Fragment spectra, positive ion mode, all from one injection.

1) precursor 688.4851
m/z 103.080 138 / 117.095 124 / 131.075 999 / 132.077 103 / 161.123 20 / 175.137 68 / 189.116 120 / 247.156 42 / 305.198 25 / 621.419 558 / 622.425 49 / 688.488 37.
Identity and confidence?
Ion formula C33H70NO13+; adduct and structure open. This scan alone may not settle the call. (p = 0.92). Elutes at 6.1 min.
Annotated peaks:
  688.488 C33H70NO13+ precursor
  621.419 C32H61O11+ loss of CH9NO2
  247.156 C12H23O5+

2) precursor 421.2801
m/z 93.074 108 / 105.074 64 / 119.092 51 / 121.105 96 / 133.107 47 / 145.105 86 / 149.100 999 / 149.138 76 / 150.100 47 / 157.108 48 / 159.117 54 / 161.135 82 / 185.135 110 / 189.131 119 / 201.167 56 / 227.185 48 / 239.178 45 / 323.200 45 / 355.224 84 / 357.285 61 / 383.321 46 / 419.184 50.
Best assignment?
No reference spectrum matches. Ranked ion formulas (unconfirmed): C25H41O3S+ 0.11. Elutes at 6.2 min.

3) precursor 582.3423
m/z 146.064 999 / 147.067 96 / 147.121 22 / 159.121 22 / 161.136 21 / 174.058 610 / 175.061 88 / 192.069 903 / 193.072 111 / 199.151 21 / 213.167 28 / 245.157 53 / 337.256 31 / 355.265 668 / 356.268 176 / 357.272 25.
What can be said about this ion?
Ion formula C34H48NO7+; adduct and structure open. This scan alone may not settle the call. Some main peaks are unassigned, so the spectrum may be mixed. Elutes at 6.2 min.

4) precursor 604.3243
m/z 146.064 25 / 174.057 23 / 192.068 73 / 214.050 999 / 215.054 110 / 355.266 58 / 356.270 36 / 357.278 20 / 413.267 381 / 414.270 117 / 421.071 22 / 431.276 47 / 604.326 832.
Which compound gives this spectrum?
Best ion formula, uncertain: C34H47NNaO7+. (p = 0.64). Elutes at 6.3 min.
Ranked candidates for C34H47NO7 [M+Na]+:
  CC(CCC(=O)O)C1CCC2C3C(O)CC4CC(OC(=O)CC5C(=O)Nc6ccccc65)CCC4(C)C3CC(O)C12C (in silico) 0.23
  not listed 0.77
Annotated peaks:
  604.326 C34H47NNaO7+ precursor
  413.267 C24H38NaO4+ loss of C10H9NO3
  355.266 C24H35O2+
  192.068 C10H10NO3+

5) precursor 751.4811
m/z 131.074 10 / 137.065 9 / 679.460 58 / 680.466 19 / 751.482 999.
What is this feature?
Best ion formula, uncertain: C36H72NaO14+. Another ion of the same compound would help confirm this. (p = 0.68). Elutes at 6.3 min.
Annotated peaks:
  751.482 C36H72NaO14+ precursor
  679.460 C33H68NaO12+ loss of C3H4O2

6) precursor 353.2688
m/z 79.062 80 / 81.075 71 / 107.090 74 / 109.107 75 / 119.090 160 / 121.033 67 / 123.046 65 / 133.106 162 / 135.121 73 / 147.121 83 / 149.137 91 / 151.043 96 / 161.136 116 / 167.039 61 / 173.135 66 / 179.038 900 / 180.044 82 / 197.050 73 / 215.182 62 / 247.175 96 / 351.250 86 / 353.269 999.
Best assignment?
Best ion formula, uncertain: C21H37O4+. This scan alone may not settle the call. Some main peaks are unassigned, so the spectrum may be mixed. Elutes at 6.4 min.

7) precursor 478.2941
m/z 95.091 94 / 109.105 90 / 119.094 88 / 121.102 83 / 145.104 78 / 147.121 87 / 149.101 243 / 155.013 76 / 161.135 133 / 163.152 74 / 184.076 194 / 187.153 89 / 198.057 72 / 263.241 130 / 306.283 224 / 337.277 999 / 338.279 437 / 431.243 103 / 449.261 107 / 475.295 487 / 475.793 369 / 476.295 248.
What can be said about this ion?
Ion formula C23H45NO7P+; adduct and structure open. Elutes at 6.4 min.

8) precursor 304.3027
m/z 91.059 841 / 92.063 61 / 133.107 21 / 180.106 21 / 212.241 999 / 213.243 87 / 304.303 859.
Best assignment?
Best ion formula, uncertain: C21H38N+. This scan alone may not settle the call. Some main peaks are unassigned, so the spectrum may be mixed. Elutes at 6.5 min.

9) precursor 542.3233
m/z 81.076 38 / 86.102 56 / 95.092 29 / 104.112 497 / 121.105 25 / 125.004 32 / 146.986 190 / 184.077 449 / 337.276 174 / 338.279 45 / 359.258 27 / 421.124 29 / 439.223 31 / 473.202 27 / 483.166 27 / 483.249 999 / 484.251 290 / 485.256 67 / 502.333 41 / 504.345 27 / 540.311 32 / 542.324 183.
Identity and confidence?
Ion C26H50NNaO7P+, likely [M+Na]+ of C26H50NO7P; structure open. Likely class: Glycerophospholipids. (p = 0.97). Elutes at 6.5 min.
Annotated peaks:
  542.324 C26H50NNaO7P+ precursor
  483.249 C23H41NaO7P+ loss of C3H9N
  184.077 C12H10NO+
  146.986 C4H4O4P+

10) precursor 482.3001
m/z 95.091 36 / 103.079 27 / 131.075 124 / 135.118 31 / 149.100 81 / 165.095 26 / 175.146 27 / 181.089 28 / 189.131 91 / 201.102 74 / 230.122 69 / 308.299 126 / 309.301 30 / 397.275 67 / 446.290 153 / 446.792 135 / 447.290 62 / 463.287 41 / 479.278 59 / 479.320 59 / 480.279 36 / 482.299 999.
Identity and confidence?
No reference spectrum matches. No formula scored well. Elutes at 6.6 min.

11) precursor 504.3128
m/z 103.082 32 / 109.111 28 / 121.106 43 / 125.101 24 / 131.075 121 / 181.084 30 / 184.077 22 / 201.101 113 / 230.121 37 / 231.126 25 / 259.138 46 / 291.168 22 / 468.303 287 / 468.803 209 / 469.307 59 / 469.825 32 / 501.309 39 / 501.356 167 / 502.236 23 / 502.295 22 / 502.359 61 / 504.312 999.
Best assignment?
Best ion formula, uncertain: C25H47NO7P+. Possibly formed in the source. Elutes at 6.6 min.

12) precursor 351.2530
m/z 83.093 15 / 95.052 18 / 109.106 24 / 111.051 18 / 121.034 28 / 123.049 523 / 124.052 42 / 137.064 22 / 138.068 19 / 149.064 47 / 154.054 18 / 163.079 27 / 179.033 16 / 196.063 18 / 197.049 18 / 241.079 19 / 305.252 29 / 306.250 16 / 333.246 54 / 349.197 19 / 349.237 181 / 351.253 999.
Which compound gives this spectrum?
Ion formula C19H36NaO4+; adduct and structure open. Another ion of the same compound would help confirm this. Elutes at 6.6 min.

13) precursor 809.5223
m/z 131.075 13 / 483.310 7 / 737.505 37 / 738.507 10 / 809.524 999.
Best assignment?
Best ion formula, uncertain: C39H78NaO15+. Another ion of the same compound would help confirm this. (p = 0.69). Elutes at 6.6 min.

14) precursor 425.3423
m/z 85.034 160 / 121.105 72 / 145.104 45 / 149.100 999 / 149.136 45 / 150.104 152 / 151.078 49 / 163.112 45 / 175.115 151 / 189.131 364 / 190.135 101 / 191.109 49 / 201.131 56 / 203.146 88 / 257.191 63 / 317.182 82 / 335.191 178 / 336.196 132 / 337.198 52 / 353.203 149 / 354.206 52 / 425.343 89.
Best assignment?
Best ion formula, uncertain: C29H45O2+. Some main peaks are unassigned, so the spectrum may be mixed. Elutes at 6.7 min.

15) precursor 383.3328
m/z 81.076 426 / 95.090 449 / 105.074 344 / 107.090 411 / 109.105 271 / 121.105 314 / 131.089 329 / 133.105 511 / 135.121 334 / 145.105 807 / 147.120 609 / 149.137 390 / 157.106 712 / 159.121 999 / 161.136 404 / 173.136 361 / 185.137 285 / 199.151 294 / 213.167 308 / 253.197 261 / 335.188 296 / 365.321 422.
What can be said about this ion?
Ion formula C27H43O+; adduct and structure open. Some main peaks are unassigned, so the spectrum may be mixed. Elutes at 6.7 min.

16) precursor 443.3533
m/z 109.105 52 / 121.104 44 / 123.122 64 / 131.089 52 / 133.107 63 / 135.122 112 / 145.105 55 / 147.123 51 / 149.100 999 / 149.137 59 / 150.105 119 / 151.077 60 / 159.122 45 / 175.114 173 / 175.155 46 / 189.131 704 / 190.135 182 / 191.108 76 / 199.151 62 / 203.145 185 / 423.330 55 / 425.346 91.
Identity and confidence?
Best ion formula, uncertain: C29H47O3+. This scan alone may not settle the call. Some main peaks are unassigned, so the spectrum may be mixed. Elutes at 6.7 min.

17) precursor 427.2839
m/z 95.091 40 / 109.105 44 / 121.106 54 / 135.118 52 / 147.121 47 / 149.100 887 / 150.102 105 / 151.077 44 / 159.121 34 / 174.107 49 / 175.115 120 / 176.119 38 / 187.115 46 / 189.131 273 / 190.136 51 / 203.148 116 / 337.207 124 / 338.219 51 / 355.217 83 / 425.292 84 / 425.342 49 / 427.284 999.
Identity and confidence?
Best ion formula, uncertain: C25H40NaO4+. Another ion of the same compound would help confirm this. Some main peaks are unassigned, so the spectrum may be mixed. Elutes at 6.8 min.

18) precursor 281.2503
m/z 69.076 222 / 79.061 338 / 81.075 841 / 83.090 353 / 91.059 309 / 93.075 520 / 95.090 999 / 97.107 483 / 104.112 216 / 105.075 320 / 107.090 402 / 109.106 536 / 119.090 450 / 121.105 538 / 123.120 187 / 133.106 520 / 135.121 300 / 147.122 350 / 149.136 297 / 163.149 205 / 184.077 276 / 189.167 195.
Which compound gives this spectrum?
Best ion formula, uncertain: C18H33O2+. This scan alone may not settle the call. Some main peaks are unassigned, so the spectrum may be mixed. Elutes at 6.8 min.

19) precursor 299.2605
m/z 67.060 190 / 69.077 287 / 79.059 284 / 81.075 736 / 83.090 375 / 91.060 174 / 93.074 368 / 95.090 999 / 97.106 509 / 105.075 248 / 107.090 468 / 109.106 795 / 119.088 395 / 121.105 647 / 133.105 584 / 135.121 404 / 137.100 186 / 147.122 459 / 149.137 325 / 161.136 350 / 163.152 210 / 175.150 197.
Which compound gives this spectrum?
Ion formula C18H35O3+; adduct and structure open. This scan alone may not settle the call. Some main peaks are unassigned, so the spectrum may be mixed. Elutes at 6.8 min.

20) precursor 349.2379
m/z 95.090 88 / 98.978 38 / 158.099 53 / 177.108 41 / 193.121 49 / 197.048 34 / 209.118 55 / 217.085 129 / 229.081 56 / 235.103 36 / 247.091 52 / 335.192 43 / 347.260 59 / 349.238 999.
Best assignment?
Best ion formula, uncertain: C21H33O4+. This scan alone may not settle the call. Elutes at 6.9 min.

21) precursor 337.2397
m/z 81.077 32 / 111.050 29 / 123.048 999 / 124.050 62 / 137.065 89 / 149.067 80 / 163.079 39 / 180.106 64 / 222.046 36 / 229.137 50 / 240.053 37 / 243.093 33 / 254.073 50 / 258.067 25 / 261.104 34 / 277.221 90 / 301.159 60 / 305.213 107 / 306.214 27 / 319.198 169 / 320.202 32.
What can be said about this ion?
Best ion formula, uncertain: C20H33O4+. Some main peaks are unassigned, so the spectrum may be mixed. Elutes at 6.9 min.

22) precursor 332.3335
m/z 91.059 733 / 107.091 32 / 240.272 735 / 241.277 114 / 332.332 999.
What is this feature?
[M]+ of C23H42N: Benzyl-dimethyl-tetradecylammonium, CCCCCCCCCCCCCC[N+](C)(C)Cc1ccccc1, or an isomer much like it. Elutes at 7.1 min.

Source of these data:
Sample origin: Mus musculus
Mass spectrometer: impact
Study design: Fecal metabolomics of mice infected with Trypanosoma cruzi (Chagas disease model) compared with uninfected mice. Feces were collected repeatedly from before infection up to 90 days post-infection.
Material: feces
Treatment: uninfected control
Infection phase: post
Latitude and longitude as deposited: 32.84 N, 117.26 W
Health: healthy
Extract: 50% methanol
Method: LC-MS C18 positive ESI, maXis Impact
Time: day 90 post-infection
Tags: Chagas, fecal, Trypanosoma cruzi
Repository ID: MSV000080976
